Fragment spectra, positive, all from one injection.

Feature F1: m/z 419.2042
109.066 15 C7H9O+
119.086 30 C9H11+
120.088 23
123.080 19
221.079 100 C12H13O4+
303.158 49 C18H23O4+
307.115 38 C16H19O6+
308.119 14
333.131 84 C18H21O6+ (C5H10O lost)
334.139 19
Result: Tentative composition C23H31O7+. A better scan would help confirm this. Retention 272 s.
Structure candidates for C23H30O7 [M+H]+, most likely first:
  Sequoiamonascin B, CCCCCCCC(O)C1C(=O)OC2(C)C(=O)C3=C(CC12)CC1(C=CC(=O)O1)OC3 0.08
  Sequoiamonascin C, CCCCCCCC(O)C1C(=O)OC2(C)C(=O)C3=C(C=C(C=CC(=O)O)OC3)CC12 0.05
  other 0.87

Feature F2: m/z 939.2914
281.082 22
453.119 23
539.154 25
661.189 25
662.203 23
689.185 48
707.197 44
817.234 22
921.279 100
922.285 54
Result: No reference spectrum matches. No confident formula. Neutral losses: H2O to 921.279. Retention 274 s.

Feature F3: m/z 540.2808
123.041 16
153.053 27 C8H9O3+
161.133 19 C12H17+
189.125 25
193.087 15 C11H13O3+
207.139 17
235.170 100 C15H23O2+
263.165 31 C16H23O3+
323.182 15 C18H27O5+
379.212 27 C21H31O6+
Result: Tentative composition C27H42NO10+. This ion alone may not settle the call. Retention 282 s.

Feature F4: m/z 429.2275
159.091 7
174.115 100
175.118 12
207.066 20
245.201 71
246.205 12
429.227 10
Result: Ion formula C25H33O6+; adduct and structure open. A better scan would help confirm this. Some main peaks are unassigned, so the spectrum may be mixed. Retention 283 s.

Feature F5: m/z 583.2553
183.116 41 C14H15+
185.096 41 C13H13O+
193.101 47 C15H13+
197.096 46 C14H13O+
211.112 58 C15H15O+
235.149 42 C18H19+
239.107 40 C16H15O2+
253.160 59 C18H21O+
263.144 100 C19H19O+
307.171 43 C21H23O2+
Result: Tentative composition C32H39O10+. Retention 285 s.

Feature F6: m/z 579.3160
95.085 42 C7H11+
111.045 50 C6H7O2+
137.060 100 C8H9O2+
165.054 33 C9H9O3+
183.064 39 C9H11O4+
219.103 56
235.139 33
263.140 41
347.223 43 C21H31O4+
349.075 41
Result: Tentative composition C31H47O10+. Retention 286 s.

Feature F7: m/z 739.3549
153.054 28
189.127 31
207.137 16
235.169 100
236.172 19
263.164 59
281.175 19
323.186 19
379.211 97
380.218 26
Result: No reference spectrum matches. Tentative formulas, best first: C37H55O15+ (95% of fragment height). Retention 287 s.

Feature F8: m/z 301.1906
186.115 7
199.124 23 C13H15N2+
200.130 17
212.131 6
213.138 7 C14H17N2+ (C4H8O2 lost)
227.118 19 C14H15N2O+ (C4H10O lost)
240.127 8
258.136 12
283.181 6 C18H23N2O+ (H2O lost)
301.192 100 C18H25N2O2+ (precursor)
Result: Likely formula C18H24N2O2 ([M+H]+, ion C18H25N2O2+). A better scan would help confirm this. Retention 289 s.

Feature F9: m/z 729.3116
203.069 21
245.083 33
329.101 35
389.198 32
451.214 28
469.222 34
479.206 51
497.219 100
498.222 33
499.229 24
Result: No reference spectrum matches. Tentative formulas, best first: C39H45N4O10+ (100% of fragment height). Retention 290 s.

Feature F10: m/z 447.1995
109.065 3 C7H9O+
123.080 4
153.054 4 C8H9O3+
167.030 10 C6H8NaO4+
235.169 3 C15H23O2+
271.059 3 C13H12NaO5+
281.173 4
287.201 3 C19H27O2+
303.158 17
447.200 100 C22H32NaO8+ (precursor)
Result: Tentative composition C22H32NaO8+. Retention 292 s.

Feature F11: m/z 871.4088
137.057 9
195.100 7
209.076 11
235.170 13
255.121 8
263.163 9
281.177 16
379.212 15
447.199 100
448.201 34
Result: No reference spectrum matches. No confident formula. Retention 293 s.

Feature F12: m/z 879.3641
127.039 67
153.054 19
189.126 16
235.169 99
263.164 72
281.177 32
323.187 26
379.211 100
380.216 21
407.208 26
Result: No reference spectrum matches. No confident formula. Retention 296 s.

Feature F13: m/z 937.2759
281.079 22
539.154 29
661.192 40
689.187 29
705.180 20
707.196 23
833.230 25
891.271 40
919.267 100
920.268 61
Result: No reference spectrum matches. No confident formula. Neutral losses: H2O to 919.267, CH2O2 to 891.271. Retention 300 s.

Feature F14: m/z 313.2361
97.065 10 C6H9O+
109.100 8 C8H13+
111.081 10 C7H11O+
123.082 13
137.094 13 C9H13O+
139.075 9 C8H11O2+
149.060 10 C9H9O2+
181.084 10
296.333 16
313.236 100 C18H33O4+ (precursor)
Result: Tentative composition C18H33O4+. This ion alone may not settle the call. Retention 306 s.

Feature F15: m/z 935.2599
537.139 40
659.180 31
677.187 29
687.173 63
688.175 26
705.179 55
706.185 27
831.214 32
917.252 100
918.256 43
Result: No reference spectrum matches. No confident formula. Neutral losses: H2O to 917.252. Retention 313 s.

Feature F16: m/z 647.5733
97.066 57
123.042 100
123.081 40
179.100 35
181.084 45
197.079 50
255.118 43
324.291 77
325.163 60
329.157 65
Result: Tentative composition C40H75N2O4+. This ion alone may not settle the call. Retention 331 s.

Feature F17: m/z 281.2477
81.070 58 C6H9+
83.086 55 C6H11+
93.070 50 C7H9+
95.086 100 C7H11+
107.086 50 C8H11+
119.086 59 C9H11+
123.081 54
133.101 95 C10H13+
135.116 52 C10H15+
147.118 54 C11H15+
Result: A weak lead: FA 18:1;O, C18H34O3, [M+H-H2O]+. Retention 364 s.

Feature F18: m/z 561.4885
95.086 21 C7H11+
97.101 17 C7H13+
124.076 41
138.056 18
147.117 18 C11H15+
152.070 100
153.078 85
161.132 16 C12H17+
245.227 24 C18H29+
263.237 23 C18H31O+
Result: Ion formula C36H65O4+; adduct and structure open. A better scan would help confirm this. Retention 364 s.

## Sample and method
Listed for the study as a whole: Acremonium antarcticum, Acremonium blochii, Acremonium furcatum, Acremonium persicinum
Instrument: impact HD
Preparation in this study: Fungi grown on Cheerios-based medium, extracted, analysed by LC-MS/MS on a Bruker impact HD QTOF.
Medium: Cheerios-based medium
Method: LC-MS/MS, Bruker impact HD
Data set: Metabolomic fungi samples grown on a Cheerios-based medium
Tags: Metabolomic, fungi, Microbes, Cheerios
Accession: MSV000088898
